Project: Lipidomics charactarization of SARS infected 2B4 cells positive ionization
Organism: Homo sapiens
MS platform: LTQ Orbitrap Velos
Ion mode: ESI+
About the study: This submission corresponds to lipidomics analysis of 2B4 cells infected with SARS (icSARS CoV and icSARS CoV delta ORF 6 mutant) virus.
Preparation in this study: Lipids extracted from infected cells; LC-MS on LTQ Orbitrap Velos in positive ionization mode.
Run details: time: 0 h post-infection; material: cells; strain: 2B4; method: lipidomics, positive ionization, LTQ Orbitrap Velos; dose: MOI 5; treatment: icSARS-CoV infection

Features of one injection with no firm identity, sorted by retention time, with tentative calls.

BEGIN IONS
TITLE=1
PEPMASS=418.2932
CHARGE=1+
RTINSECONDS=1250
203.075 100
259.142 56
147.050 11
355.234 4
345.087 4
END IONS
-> Ion formula probably C25H40NO4+. A better scan would help confirm this. Some main peaks are unassigned, so the spectrum may be mixed.

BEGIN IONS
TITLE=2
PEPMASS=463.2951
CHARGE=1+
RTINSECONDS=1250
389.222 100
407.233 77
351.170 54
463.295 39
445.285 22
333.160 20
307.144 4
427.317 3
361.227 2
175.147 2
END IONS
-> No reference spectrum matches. Tentative formulas, best first: C27H44O4P+ (score 0.49, explains 89%). Neutral losses: H2O to 445.285, C4H8 to 407.233.

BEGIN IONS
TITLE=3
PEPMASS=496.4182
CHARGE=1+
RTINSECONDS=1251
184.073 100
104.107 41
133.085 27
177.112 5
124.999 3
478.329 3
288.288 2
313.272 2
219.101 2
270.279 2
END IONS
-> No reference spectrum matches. Formula: undetermined. By mass alone: 133.085 C6H13O3+, 104.107 C5H14NO+. Commonly read as 133.085 (polyethylene glycol unit), 104.107 (choline), though other structures fit.

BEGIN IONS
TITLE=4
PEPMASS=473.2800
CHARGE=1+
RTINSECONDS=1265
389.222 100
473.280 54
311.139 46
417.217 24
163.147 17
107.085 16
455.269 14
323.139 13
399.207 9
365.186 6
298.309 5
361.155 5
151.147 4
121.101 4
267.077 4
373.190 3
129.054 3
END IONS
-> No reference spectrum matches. Tentative formulas, best first: C28H42O4P+ (score 0.27, explains 94%). Neutral losses: H2O to 455.269, C4H8 to 417.217. By mass alone: 163.147 C12H19+, 107.085 C8H11+.

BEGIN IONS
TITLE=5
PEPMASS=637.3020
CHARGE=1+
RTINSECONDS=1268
581.240 100 C29H43O8P2+ (loss of C4H8)
525.178 59 C25H35O8P2+
393.084 19 C15H23O8P2+
184.073 17 C9H12O4+•
337.022 10 C11H15O8P2+
469.115 9 C21H27O8P2+
637.302 7 C33H51O8P2+ precursor
259.168 6 C17H23O2+
239.046 2
END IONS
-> Tentatively CC(C)(C)c1ccc(OP2(=O)OCC3(CO2)COP(=O)(Oc2ccc(C(C)(C)C)cc2C(C)(C)C)OC3)c(C(C)(C)C)c1 (C33H50O8P2, [M+H]+). A better scan would help confirm this. (p = 0.57).
Chance of each structure for C33H50O8P2 [M+H]+: CC(C)(C)c1ccc(OP2(=O)OCC3(CO2)COP(=O)(Oc2ccc(C(C)(C)C)cc2C(C)(C)C)OC3)c(C(C)(C)C)c1, p=0.57; something else, p=0.43

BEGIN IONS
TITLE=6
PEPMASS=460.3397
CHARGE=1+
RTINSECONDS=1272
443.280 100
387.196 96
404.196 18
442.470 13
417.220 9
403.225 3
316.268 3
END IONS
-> Ion formula probably C28H46NO4+. A better scan would help confirm this. Some main peaks are unassigned, so the spectrum may be mixed.

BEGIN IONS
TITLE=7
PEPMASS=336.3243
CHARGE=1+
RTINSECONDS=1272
319.298 100 C22H39O+ (loss of NH3)
301.288 82 C22H37+ (loss of H2O + NH3)
95.085 63 C7H11+
336.324 61 C22H42NO+ precursor
109.101 58 C8H13+
97.101 42 C7H13+
123.116 39 C9H15+
121.101 34 C9H13+
135.116 32 C10H15+
114.091 25 C6H12NO+
149.132 24 C11H17+
111.116 22 C8H15+
161.132 22 C12H17+
147.116 21 C11H15+
137.132 20 C10H17+
128.106 19 C7H14NO+
133.101 19 C10H13+
175.147 18 C13H19+
107.085 16 C8H11+
163.147 15 C12H19+
119.085 15 C9H11+
142.122 14 C8H16NO+
151.147 12 C11H19+
189.163 12
205.194 12 C15H25+
100.075 12 C5H10NO+
139.111 11 C9H15O+
125.096 11 C8H13O+
END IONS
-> Tentatively the lipid FA 22:2 amide (C22H41NO, [M+H]+). (p = 0.80)

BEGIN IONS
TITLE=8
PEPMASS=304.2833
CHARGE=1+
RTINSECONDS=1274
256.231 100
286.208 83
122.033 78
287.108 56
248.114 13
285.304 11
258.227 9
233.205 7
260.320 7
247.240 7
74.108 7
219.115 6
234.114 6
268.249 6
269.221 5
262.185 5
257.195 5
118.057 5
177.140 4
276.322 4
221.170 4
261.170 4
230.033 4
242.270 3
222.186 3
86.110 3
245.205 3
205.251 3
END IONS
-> Ion formula probably C17H38NO3+. A better scan would help confirm this. Some main peaks are unassigned, so the spectrum may be mixed.

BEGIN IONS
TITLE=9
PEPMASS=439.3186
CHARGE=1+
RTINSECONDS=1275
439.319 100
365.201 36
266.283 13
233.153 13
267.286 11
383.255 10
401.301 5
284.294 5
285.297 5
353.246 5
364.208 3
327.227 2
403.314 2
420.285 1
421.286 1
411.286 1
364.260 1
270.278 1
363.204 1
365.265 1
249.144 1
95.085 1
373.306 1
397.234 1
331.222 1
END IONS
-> Ion formula probably C29H43O3+. A better scan would help confirm this.

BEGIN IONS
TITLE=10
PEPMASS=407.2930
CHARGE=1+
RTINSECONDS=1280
351.230 100 C24H31O2+ (loss of C4H8)
295.168 55 C20H23O2+
407.292 37 C28H39O2+ precursor
239.106 24 C16H15O2+
END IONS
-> Ion formula probably C28H39O2+. (p = 0.71).
Chance of each structure for C28H38O2 [M+H]+: CC(C)(C)c1cc2c(c(-c3c(O)c(C(C)(C)C)cc4c3CCCC4)c1O)CCCC2, p=0.26; CC(C)=CC1=CC(=C2C=C(C(C)(C)C)C(=O)C(C(C)(C)C)=C2)C=C(C(C)(C)C)C1=O, p=0.05; CC(C)C1=CC(=C=C2C=C(C(C)(C)C)C(=O)C(C(C)(C)C)=C2)C=C(C(C)(C)C)C1=O (in silico), p=0.03; something else, p=0.66

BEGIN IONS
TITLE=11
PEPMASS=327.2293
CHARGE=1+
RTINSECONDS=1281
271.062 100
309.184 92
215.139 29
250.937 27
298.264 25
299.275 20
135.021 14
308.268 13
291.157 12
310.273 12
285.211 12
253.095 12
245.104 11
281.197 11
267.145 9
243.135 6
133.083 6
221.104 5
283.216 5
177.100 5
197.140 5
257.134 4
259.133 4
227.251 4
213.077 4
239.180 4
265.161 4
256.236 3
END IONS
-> Ion formula probably C22H31O2+. A better scan would help confirm this. Some main peaks are unassigned, so the spectrum may be mixed.

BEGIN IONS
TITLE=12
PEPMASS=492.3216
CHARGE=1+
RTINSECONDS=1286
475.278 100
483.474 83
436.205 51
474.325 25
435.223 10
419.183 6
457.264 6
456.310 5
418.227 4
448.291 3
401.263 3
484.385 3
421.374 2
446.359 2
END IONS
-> Ion formula probably C28H47NO4P+. Another ion of the same compound would help confirm this. Some main peaks are unassigned, so the spectrum may be mixed.

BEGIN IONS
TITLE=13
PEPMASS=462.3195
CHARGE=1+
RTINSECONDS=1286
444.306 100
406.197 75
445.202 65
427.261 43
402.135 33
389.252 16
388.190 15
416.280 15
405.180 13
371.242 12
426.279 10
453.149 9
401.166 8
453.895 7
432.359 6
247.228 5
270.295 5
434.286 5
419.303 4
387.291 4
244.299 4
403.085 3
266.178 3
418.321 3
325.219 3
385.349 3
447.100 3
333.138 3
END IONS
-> Ion formula probably C27H44NO5+. Some main peaks are unassigned, so the spectrum may be mixed.

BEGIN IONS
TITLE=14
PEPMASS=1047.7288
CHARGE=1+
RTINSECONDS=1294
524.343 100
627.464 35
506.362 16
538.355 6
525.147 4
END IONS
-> Composition C52H109N2O14P2+; not identified further. A better scan would help confirm this. Some main peaks are unassigned, so the spectrum may be mixed.

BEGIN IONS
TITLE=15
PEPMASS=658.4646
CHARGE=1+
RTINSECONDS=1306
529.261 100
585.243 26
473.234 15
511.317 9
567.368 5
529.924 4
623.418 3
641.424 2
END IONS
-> Composition C39H64NO7+; not identified further. A better scan would help confirm this. Some main peaks are unassigned, so the spectrum may be mixed.

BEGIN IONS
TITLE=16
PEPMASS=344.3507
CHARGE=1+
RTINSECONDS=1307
288.289 100 C17H38NO2+ (loss of C4H8)
344.351 67 C21H46NO2+ precursor
270.278 17 C17H36NO+ (loss of C4H10O)
101.059 6 C5H9O2+
232.845 4
249.102 4
END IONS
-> Ion formula probably C21H46NO2+. (p = 0.51)

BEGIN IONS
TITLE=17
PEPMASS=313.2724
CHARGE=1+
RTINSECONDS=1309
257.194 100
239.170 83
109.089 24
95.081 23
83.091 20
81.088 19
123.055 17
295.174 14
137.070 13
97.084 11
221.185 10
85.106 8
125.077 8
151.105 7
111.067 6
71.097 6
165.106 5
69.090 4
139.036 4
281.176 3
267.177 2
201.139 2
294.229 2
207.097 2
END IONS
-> Composition C19H37O3+; not identified further. A better scan would help confirm this. Some main peaks are unassigned, so the spectrum may be mixed.

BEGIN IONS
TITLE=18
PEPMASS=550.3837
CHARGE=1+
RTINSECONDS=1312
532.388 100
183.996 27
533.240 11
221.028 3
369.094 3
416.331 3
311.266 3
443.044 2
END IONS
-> Ion formula probably C28H57NO7P+. A better scan would help confirm this. Some main peaks are unassigned, so the spectrum may be mixed.

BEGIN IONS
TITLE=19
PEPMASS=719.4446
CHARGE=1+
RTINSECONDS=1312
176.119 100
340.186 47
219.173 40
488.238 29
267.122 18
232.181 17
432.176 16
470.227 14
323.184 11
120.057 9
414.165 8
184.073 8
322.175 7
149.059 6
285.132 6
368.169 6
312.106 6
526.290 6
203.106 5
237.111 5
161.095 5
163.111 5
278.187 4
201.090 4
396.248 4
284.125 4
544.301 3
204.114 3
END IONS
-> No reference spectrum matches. Tentative formulas, best first: C39H63N2O10+ (score 0.19, explains 100%).
